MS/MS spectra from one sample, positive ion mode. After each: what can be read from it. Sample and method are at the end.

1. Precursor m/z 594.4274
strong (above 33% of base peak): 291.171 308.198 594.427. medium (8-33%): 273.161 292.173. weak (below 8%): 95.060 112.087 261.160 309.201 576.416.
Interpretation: Best ion formula, uncertain: C36H56N3O4+. (p = 0.51). Retention time: 6.9 min.
Peak formulas, by exact mass: m/z 95.060 C5H7N2+; m/z 112.087 C5H10N3+; m/z 261.160 C15H21N2O2+; m/z 273.161 C16H21N2O2+; m/z 291.171 C16H23N2O3+; m/z 308.198 C16H26N3O3+; m/z 576.416 C36H54N3O3+; m/z 594.427 C36H56N3O4+ (precursor)

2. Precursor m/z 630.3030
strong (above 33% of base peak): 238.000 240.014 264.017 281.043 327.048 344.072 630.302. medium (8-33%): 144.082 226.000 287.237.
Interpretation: No annotation. Retention time: 7.0 min.

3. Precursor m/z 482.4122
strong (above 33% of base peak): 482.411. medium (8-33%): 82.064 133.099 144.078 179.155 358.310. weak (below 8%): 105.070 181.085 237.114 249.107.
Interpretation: Fragments with one fitting formula: 105.070 C8H9+. Retention time: 7.0 min.

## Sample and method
Mass spectrometer: maXis
Study design: Crude synthetic mixtures of N-acyl amides, made with fatty acids of different chain lengths and unsaturation, were analysed by LC-MS/MS. The spectra serve as reference standards for reverse metabolomics searches of public datasets. There is no biological comparison.
Sample metadata: method: LC-MS/MS positive mode, maXis Q-ToF; material: synthetic N-acyl amide mixture from C20:4 fatty acid; run type: standard
Project: Synthetic mixtures of acyl amides
Tags: acyl amides, lipid
